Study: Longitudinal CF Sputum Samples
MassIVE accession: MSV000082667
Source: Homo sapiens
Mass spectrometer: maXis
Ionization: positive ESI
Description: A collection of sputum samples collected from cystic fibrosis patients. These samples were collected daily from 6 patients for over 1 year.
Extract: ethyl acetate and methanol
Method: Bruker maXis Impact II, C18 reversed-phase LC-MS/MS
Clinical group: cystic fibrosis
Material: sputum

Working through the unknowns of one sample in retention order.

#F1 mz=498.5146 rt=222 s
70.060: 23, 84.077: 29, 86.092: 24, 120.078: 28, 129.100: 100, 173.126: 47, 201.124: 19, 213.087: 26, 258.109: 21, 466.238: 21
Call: No annotation.

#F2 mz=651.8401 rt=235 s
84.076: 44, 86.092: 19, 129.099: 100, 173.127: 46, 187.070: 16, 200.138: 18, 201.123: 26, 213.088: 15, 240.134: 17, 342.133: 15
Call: No annotation.

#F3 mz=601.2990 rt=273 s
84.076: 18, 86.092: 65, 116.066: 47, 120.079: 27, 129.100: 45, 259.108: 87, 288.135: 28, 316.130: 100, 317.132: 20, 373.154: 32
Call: Unknown.

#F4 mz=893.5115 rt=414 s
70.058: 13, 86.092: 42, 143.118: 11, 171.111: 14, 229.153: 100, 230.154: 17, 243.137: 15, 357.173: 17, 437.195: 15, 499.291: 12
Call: Low-mass fragments fit 143.118 C7H15N2O+.

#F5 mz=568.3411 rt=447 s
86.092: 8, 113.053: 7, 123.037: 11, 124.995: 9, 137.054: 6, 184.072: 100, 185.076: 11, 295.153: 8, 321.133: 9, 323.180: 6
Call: Composition C30H51NO7P+; not identified further. This scan alone may not settle the call.

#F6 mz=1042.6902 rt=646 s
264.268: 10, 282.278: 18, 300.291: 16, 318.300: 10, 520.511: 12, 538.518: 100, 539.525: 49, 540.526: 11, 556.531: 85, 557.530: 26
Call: Tentative composition C52H100NO19+. Some main peaks are unassigned, so the spectrum may be mixed.
